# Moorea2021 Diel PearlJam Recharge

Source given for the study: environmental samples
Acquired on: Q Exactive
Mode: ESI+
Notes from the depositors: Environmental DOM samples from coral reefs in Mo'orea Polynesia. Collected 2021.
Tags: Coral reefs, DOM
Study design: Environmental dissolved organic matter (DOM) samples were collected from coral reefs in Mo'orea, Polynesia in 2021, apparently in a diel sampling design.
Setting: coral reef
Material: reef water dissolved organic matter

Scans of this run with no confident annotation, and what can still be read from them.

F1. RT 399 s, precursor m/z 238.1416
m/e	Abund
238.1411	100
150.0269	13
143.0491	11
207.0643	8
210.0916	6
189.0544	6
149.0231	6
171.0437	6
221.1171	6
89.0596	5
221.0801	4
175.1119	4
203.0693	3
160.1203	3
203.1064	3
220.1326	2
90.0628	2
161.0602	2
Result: Composition C11H21NNaO3+; not identified further. This ion alone may not settle the call.

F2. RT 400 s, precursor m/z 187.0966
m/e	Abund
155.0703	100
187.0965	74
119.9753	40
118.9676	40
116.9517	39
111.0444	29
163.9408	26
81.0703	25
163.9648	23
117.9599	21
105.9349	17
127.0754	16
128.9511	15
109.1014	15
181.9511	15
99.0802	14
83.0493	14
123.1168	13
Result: Composition C9H15O4+; not identified further.

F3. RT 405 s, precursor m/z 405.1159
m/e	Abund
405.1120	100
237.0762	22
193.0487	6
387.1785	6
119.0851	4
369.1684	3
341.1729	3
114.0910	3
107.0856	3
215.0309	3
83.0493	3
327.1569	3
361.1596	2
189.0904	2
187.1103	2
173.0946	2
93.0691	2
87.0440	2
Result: By mass alone: 114.0910 C6H12NO+, 107.0856 C8H11+, 87.0440 C4H7O2+, 83.0493 C5H7O+.

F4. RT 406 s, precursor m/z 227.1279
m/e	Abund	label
100.1122	100
227.1281	79	C12H19O4+ precursor
163.1119	63	C11H15O+ loss of CH2O2 + H2O
135.1169	37	C10H15+ loss of C2H4O4
121.1013	36	C9H13+
209.1660	34
167.1069	31	C10H15O2+ loss of C2H4O2
95.0857	20	C7H11+
145.1014	19	C11H13+ loss of CH6O4
107.0856	16	C8H11+
93.0700	15	C7H9+
181.1224	12	C11H17O2+ loss of CH2O2
209.1175	9	C12H17O3+ loss of H2O
149.0964	8	C10H13O+ loss of C2H6O3
133.1013	8	C10H13+ loss of C2H6O4
123.0806	8	C8H11O+
81.0702	7	C6H9+
90.9767	7
Result: Ion C12H19O4+, likely [M+H]+ of C12H18O4; structure open. (p = 0.87)

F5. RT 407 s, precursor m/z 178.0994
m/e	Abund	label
178.0995	100	C8H17ClNO+ precursor
97.1013	62	C7H13+ loss of CH4ClNO
83.0858	34	C6H11+ loss of C2H6ClNO
125.0962	30
91.0543	15
142.1228	10	C8H16NO+ loss of HCl
107.0857	8
119.0856	8
86.0602	8	C4H8NO+ loss of C4H9Cl
100.0758	8	C5H10NO+ loss of C3H7Cl
100.1123	7	C6H14N+ loss of C2H3ClO
81.0699	6	C6H9+ loss of C2H8ClNO
94.0652	4
79.0545	3	C6H7+ loss of C2H10ClNO
83.0493	3	C5H7O+ loss of C3H10ClN
88.0214	2
105.0335	2
160.0847	2
Result: [M+H]+ of C8H16ClNO; best candidate, uncertain: 8-chlorooctanamide, NC(=O)CCCCCCCCl. (p = 0.63).
Possible structures for C8H16ClNO [M+H]+ (probability): 63% 8-chlorooctanamide, NC(=O)CCCCCCCCl; 37% other

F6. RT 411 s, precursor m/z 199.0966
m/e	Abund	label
139.0755	100	C8H11O2+ loss of C2H4O2
111.0806	70	C7H11O+ loss of C3H4O3
172.0759	13
93.0701	10	C7H9+
121.1013	9	C9H13+ loss of CH2O4
83.0858	9	C6H11+
167.0703	8	C9H11O3+ loss of CH4O
81.0701	8	C6H9+
95.0857	8	C7H11+
107.0855	7	C8H11+ loss of C2H4O4
163.1479	6
97.0285	6	C5H5O2+
97.0649	5	C6H9O+
181.1227	5
135.1172	4
125.0024	4
97.1013	4
123.1167	4
Result: Ion C10H15O4+, likely [M+H]+ of C10H14O4; structure open. (p = 0.74)

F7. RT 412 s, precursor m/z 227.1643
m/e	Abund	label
109.1013	100	C8H13+
100.1122	52
149.1328	22	C11H17+ loss of C2H6O3
127.1119	19	C8H15O+
191.1432	17	C13H19O+ loss of 2 H2O
133.1013	16	C10H13+ loss of C3H10O3
121.1013	15	C9H13+
209.1680	15
173.1328	10	C13H17+ loss of 3 H2O
107.0857	9	C8H11+
93.0700	7	C7H9+
85.0649	6	C5H9O+
151.1119	6	C10H15O+ loss of C3H8O2
135.0807	5
167.1068	5	C10H15O2+ loss of C3H8O
90.9768	4
83.0494	4
147.1168	4
Result: Ion C13H23O3+, likely [M+H]+ of C13H22O3; structure open. (p = 0.89)

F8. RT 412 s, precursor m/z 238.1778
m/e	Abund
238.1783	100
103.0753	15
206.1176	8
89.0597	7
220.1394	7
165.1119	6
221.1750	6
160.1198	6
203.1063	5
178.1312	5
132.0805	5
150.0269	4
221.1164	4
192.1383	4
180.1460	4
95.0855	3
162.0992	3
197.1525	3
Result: Composition C12H25NNaO2+; not identified further. This ion alone may not settle the call.

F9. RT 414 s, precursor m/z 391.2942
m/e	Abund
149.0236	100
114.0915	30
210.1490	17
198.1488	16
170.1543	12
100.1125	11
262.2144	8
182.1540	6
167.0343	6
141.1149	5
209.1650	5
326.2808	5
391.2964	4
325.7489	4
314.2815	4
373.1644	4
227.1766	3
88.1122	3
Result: By mass alone: 170.1543 C10H20NO+, 114.0915 C6H12NO+, 100.1125 C6H14N+.

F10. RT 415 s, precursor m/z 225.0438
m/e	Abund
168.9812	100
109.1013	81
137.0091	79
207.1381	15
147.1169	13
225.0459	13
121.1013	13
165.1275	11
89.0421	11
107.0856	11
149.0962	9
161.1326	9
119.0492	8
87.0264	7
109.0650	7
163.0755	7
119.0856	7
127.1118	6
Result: Losses from the precursor: C4H8 to 168.9812. By mass alone: 109.0650 C7H9O+.

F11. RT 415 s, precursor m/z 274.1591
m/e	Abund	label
131.0856	100	C10H11+
109.1013	91	C8H13+
207.1381	73
144.0809	62	C10H10N+
274.1594	60	C20H20N+ precursor
225.1487	54
239.1644	39
165.1277	26
147.1169	24	C11H15+
127.1119	20
189.1275	19
107.0856	16	C8H11+
197.1537	13
149.0963	12
154.0946	11
161.1326	10
121.1013	9	C9H13+
179.1433	7
Result: Ion C20H20N+, likely [M+H]+ of C20H19N; structure open. (p = 0.88)

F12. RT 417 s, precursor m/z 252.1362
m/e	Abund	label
203.0834	100	C10H16ClO2+ loss of CH7NO
167.1069	74
149.0963	60
107.0856	45	C8H11+
131.0856	17	C10H11+
185.0731	16	C10H14ClO+ loss of CH9NO2
159.1383	15	C9H19O2+ loss of C2H4ClNO
101.0961	14	C6H13O+
109.0651	11	C7H9O+
235.1908	10
121.1010	9	C9H13+
235.1330	7
79.0545	6	C6H7+
105.0700	5	C8H9+
125.0962	5	C8H13O+
143.0625	4
127.0309	4
85.0649	4
Result: Best ion formula, uncertain: C11H23ClNO3+. (p = 0.67)

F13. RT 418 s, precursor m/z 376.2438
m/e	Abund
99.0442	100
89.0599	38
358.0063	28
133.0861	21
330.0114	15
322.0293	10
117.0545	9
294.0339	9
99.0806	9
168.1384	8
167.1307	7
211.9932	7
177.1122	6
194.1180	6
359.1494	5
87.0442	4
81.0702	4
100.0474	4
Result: By mass alone: 168.1384 C10H18NO+, 133.0861 C6H13O3+, 117.0545 C5H9O3+, 99.0806 C6H11O+, 99.0442 C5H7O2+, 89.0599 C4H9O2+.

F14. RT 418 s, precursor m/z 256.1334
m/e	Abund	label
105.0336	100	C7H5O+
117.0699	60	C9H9+
221.1539	38
256.1340	32	C16H18NO2+ precursor
134.0964	23	C9H12N+
238.1225	20	C16H16NO+ loss of H2O
91.0543	20	C7H7+
239.1274	20
203.1434	17
179.1066	15	C11H15O2+ loss of C5H3N
221.1193	15	C16H15N+•
167.1071	14	C10H15O2+ loss of C6H3N
239.1645	13
89.0597	11
193.1225	11
179.1432	10
161.1324	10
107.0855	10	C8H11+
Result: Tentatively N-Benzoyl-L-phenylalaninol, O=C(NC(CO)Cc1ccccc1)c1ccccc1 or a related isomer (C16H17NO2, [M+H]+). Class: Benzene and substituted derivatives. (p = 0.69).
Possible structures for C16H17NO2 [M+H]+ (probability): 22% N-Benzoyl-L-phenylalaninol, O=C(NC(CO)Cc1ccccc1)c1ccccc1; 78% other

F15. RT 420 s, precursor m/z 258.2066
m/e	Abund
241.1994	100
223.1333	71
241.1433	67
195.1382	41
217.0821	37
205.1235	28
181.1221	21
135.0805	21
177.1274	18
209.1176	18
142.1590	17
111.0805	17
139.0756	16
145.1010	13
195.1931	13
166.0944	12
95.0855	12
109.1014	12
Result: Best ion formula, uncertain: C14H28NO3+. Much of the strong signal is not assigned to this ion.
